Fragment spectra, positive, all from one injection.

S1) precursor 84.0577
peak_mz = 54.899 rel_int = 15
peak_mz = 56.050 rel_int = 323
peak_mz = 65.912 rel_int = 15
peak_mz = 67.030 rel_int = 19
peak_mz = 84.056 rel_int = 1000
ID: Tentative composition C3H6N3+. Retention 542 s.

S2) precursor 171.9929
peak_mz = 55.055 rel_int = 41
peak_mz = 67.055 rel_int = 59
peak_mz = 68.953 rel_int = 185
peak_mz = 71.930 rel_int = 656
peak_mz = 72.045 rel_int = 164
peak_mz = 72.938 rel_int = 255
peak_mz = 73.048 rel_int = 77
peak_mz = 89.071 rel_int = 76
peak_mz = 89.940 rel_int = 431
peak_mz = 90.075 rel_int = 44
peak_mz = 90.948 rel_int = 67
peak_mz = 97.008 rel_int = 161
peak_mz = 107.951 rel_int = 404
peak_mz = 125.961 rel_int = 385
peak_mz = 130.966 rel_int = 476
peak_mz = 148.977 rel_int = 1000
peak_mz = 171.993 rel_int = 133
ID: Likely inorganic or metal-containing ion. Retention 543 s.

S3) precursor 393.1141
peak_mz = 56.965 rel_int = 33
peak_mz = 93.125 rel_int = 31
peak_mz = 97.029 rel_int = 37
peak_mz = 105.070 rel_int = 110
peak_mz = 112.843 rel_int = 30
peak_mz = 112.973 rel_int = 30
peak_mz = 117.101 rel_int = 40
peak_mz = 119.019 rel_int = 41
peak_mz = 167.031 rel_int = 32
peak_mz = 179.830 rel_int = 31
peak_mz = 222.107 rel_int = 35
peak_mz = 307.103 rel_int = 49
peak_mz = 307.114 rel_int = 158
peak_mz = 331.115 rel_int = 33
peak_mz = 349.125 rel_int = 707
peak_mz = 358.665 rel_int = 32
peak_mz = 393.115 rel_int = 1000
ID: Ion formula C17H22NaO9+; adduct and structure open. This ion alone may not settle the call. Retention 545 s.

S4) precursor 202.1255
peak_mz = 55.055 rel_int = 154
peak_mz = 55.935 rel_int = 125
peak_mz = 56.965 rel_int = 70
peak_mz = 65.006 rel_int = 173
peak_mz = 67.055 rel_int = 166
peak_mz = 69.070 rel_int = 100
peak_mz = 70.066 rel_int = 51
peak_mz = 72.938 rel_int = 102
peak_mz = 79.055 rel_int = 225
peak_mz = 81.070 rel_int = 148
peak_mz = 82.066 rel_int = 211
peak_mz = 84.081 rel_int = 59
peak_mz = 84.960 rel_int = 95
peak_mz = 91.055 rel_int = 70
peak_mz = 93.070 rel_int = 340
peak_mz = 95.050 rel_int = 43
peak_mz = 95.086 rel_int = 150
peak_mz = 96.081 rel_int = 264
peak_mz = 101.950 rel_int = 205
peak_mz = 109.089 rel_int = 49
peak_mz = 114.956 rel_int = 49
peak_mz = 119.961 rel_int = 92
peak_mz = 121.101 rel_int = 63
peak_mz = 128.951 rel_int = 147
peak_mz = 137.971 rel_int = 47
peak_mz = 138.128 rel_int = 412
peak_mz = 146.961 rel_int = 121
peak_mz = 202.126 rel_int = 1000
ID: Tentatively 9-methanesulfinylnonanenitrile, C[S+]([O-])CCCCCCCCC#N (C10H19NOS, [M+H]+). Class: Sulfoxides. Retention 544 s.
Fragment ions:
- 202.126: precursor
- 138.128: C9H16N+
- 121.101: C9H13+
- 96.081: C6H10N+
- 95.086: C7H11+
- 95.050: C6H7O+
- 93.070: C7H9+
- 91.055: C7H7+
- 84.081: C5H10N+
- 82.066: C5H8N+
- 81.070: C6H9+
- 79.055: C6H7+
- 70.066: C4H8N+
- 69.070: C5H9+
- 67.055: C5H7+
- 65.006: CH5OS+
- 55.055: C4H7+
Possible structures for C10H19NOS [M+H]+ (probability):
- 9-methanesulfinylnonanenitrile, C[S+]([O-])CCCCCCCCC#N (0.66)
- none of these (0.34)

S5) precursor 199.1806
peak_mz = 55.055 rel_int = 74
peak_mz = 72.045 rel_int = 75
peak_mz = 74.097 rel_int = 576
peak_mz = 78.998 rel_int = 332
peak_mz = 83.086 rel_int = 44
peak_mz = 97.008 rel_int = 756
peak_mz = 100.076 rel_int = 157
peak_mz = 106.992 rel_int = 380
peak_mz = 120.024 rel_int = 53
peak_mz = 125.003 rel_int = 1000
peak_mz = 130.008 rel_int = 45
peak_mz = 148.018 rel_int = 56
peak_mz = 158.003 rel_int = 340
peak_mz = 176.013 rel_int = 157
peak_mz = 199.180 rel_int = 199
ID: Likely formula C11H22N2O ([M+H]+, ion C11H23N2O+). Some main peaks are unassigned, so the spectrum may be mixed. Retention 541 s.

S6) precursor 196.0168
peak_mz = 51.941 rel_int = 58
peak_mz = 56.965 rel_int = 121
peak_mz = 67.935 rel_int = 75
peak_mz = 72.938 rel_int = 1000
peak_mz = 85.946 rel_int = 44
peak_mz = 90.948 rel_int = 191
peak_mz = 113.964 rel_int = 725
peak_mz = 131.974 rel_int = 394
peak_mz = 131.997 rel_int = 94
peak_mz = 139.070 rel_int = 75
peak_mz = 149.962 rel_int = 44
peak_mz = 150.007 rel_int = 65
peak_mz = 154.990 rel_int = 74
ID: Likely inorganic or metal-containing ion. Retention 546 s.

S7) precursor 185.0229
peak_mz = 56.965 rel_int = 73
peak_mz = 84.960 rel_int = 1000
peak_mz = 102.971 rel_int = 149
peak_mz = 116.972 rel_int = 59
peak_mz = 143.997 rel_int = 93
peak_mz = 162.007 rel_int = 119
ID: Probably not a sample metabolite as such: calcium adduct ion, CaC5H9N2O3+. Retention 545 s.

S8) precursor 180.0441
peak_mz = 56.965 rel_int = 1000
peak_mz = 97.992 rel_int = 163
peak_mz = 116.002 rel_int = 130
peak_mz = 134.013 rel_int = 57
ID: Probably not a sample metabolite as such: calcium adduct ion, CaC6H10N3O+. Retention 542 s.

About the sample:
Organism or sample type: Arabidopsis thaliana
Instrument: Q Exactive
Study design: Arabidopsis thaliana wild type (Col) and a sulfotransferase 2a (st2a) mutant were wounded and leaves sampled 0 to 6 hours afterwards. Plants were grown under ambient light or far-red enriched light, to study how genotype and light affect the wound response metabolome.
Time: 1 h after wounding
Genotype: sulfotransferase 2a mutant
Treatment: wounding
Extract: methanol-water (1:1)
Material: leaves
Method: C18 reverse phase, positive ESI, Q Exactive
Setting: ambient light
Project: Athaliana WT mutant 0-6h positive mode
Repository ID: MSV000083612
